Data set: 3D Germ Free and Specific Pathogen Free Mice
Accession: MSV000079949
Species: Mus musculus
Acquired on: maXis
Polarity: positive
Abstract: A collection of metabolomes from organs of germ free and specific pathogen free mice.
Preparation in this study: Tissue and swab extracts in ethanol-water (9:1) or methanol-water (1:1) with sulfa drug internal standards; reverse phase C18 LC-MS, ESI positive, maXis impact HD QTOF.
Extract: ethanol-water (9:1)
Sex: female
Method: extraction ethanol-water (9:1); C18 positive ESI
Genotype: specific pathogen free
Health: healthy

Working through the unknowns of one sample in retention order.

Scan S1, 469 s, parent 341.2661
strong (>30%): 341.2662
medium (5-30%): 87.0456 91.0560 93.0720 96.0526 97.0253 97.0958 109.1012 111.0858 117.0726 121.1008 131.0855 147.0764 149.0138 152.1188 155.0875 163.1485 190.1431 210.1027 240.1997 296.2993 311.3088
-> Fragments with one fitting formula: 131.0855 C10H11+, 121.1008 C9H13+, 109.1012 C8H13+.

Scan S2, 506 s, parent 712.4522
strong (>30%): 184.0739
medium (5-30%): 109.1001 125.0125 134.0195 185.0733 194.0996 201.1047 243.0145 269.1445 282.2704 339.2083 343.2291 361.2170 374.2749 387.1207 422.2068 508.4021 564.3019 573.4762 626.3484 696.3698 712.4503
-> Best ion formula, uncertain: C38H67NO9P+.
Fragment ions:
  339.2083 = C19H32O3P+
  361.2170 = C25H29O2+
  508.4021 = C30H54NO5+
  626.3484 = C32H53NO9P+
  712.4503 = precursor

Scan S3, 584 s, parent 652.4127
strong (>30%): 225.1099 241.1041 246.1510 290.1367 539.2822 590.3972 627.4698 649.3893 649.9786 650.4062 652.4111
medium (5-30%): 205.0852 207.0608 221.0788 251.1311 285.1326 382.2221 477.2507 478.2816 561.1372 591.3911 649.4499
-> Not annotated.

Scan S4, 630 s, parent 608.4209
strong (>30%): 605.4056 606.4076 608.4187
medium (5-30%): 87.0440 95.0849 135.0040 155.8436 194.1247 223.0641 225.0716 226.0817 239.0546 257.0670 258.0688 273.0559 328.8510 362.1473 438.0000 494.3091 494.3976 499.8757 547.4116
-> Fragments with one fitting formula: 95.0849 C7H11+, 87.0440 C4H7O2+.

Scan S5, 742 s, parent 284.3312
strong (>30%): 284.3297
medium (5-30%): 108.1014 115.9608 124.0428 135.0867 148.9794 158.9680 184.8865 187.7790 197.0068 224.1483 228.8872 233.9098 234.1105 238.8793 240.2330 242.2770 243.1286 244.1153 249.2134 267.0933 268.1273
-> Best ion formula, uncertain: C19H42N+.
